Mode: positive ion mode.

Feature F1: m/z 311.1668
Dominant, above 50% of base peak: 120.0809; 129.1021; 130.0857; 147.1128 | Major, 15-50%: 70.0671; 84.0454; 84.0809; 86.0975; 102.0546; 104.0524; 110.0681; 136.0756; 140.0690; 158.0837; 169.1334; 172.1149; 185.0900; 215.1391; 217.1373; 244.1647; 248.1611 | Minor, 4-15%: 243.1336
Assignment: By mass alone: 102.0546 C4H8NO2+, 84.0809 C5H10N+. RT 0.8 min.

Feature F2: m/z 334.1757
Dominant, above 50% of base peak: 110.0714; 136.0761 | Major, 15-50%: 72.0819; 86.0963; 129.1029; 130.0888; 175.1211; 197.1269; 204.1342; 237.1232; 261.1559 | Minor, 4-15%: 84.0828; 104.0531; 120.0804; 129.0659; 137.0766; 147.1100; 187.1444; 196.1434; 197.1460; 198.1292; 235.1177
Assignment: By mass alone: 129.0659 C5H9N2O2+, 110.0714 C5H8N3+, 86.0963 C5H12N+. RT 0.7 min.

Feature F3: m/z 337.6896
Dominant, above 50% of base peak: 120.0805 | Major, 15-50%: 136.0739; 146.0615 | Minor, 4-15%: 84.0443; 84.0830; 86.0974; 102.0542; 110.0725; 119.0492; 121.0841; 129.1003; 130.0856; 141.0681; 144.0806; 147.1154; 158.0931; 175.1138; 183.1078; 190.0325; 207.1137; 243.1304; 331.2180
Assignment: By mass alone: 102.0542 C4H8NO2+, 84.0443 C4H6NO+. RT 2.1 min.

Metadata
Organism or sample type: Mus musculus
MS platform: impact
Method: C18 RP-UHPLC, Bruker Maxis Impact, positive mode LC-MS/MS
Keywords: GNPS, Metabolomics, mus musculus
Repository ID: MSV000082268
